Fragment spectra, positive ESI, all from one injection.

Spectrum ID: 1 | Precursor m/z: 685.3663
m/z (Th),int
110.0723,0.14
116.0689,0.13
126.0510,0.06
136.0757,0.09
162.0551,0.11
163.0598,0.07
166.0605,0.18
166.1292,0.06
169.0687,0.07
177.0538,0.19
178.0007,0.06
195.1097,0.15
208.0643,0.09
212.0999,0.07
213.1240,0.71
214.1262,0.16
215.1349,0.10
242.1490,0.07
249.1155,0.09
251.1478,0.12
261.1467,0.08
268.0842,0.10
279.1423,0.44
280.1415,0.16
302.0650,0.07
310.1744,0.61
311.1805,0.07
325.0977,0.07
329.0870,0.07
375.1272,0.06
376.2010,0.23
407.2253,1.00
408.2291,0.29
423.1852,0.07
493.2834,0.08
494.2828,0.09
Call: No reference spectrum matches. No confident formula. Low-mass fragments fit 163.0598 C6H11O5+, 136.0757 C8H10NO+. Retention 205 s.

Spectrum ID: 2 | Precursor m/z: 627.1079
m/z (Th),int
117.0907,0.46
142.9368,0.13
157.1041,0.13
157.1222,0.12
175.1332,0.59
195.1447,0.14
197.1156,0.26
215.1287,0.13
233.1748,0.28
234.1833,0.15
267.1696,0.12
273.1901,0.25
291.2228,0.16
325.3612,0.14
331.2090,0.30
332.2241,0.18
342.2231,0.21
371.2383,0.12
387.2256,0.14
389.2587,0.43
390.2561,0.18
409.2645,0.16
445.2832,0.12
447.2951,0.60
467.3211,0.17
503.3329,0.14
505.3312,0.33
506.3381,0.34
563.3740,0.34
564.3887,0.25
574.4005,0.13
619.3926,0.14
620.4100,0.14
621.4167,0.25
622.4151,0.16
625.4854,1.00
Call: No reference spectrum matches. No confident formula. Low-mass fragments fit 157.1222 C9H17O2+, 117.0907 C6H13O2+. Retention 653 s.

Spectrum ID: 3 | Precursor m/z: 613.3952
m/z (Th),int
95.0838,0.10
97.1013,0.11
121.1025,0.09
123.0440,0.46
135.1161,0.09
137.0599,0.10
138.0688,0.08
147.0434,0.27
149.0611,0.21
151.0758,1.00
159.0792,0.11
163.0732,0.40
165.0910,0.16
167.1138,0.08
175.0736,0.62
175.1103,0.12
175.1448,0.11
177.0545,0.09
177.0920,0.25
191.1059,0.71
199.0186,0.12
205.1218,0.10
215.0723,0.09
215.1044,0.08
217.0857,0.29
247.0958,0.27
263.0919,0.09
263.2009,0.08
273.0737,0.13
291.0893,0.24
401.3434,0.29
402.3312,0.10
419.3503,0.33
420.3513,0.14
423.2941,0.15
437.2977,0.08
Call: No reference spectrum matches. No confident formula. Low-mass fragments fit 165.0910 C10H13O2+, 137.0599 C8H9O2+, 135.1161 C10H15+, 123.0440 C7H7O2+, 97.1013 C7H13+. Retention 397 s.

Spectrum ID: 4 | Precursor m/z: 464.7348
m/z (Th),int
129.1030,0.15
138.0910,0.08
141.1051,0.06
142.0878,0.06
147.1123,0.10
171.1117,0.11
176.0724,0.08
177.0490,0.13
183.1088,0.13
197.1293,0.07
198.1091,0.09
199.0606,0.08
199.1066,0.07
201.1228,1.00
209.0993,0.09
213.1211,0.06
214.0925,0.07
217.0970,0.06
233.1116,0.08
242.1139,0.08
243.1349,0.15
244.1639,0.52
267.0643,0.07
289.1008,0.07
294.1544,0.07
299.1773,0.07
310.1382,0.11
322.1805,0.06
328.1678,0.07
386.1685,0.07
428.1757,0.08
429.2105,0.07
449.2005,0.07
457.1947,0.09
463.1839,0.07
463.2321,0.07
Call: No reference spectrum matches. No confident formula. Low-mass fragments fit 147.1123 C6H15N2O2+, 138.0910 C8H12NO+. Retention 176 s.

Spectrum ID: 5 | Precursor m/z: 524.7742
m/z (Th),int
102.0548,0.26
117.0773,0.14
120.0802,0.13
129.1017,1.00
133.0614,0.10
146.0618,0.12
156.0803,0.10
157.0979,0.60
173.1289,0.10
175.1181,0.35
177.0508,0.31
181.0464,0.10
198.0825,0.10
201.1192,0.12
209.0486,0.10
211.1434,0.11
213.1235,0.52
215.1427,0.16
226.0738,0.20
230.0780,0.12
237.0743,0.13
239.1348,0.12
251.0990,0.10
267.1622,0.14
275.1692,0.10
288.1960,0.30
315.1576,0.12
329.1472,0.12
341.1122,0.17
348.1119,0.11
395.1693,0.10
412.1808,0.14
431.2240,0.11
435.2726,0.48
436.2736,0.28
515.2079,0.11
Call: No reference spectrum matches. No confident formula. Low-mass fragments fit 156.0803 C11H10N+, 120.0802 C8H10N+, 102.0548 C4H8NO2+. Retention 225 s.

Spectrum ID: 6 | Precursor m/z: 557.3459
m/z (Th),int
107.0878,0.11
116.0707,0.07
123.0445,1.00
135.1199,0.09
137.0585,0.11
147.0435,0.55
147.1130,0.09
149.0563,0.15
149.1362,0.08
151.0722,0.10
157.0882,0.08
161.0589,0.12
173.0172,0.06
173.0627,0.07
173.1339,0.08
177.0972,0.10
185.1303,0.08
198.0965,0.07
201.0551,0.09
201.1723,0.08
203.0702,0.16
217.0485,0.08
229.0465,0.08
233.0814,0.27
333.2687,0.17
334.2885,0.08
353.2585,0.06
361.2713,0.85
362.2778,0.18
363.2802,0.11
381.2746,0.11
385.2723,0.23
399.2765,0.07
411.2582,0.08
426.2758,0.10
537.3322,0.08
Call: Tentative composition C33H49O7+. Estimated probability 0.79. Retention 380 s.
Assigned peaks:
- 123.0445 C7H7O2+
- 137.0585 C8H9O2+
- 147.0435 C9H7O2+
- 161.0589 C10H9O2+
- 201.0551 C12H9O3+
- 203.0702 C12H11O3+
- 217.0485 C12H9O4+
- 385.2723 C25H37O3+ (C8H12O4 lost)

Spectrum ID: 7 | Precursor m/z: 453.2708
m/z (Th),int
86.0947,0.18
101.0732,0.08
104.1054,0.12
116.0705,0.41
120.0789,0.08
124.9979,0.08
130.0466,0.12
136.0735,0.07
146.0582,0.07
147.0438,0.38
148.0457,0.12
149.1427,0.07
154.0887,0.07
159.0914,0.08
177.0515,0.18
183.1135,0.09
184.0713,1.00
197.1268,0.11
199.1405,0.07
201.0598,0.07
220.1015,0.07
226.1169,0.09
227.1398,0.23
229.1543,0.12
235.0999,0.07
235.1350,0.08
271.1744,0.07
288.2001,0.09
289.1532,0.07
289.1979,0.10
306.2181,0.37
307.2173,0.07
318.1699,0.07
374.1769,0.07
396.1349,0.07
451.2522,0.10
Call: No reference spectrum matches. No confident formula. Low-mass fragments fit 159.0914 C10H11N2+, 116.0705 C5H10NO2+. Retention 233 s.

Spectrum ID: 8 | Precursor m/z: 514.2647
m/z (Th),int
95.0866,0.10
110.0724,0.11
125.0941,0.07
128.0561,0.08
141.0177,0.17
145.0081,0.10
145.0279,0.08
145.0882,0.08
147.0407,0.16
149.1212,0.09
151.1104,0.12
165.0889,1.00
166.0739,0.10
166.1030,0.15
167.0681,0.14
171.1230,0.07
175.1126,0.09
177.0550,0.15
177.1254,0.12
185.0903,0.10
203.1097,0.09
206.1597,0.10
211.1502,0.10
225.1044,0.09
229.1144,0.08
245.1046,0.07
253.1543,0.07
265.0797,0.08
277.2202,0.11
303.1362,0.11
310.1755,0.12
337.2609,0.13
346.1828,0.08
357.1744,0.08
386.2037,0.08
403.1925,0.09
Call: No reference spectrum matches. No confident formula. Low-mass fragments fit 171.1230 C7H15N4O+. Retention 294 s.

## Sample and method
Species: Mus musculus
Acquired on: maXis
Preparation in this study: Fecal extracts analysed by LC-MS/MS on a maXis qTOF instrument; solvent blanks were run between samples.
This injection: material: feces; treatment: antibiotics (ampicillin, vancomycin, neomycin, metronidazole) and bile acid gavage; time: 24 hours; method: maXis qTOF, LC-MS/MS
Study: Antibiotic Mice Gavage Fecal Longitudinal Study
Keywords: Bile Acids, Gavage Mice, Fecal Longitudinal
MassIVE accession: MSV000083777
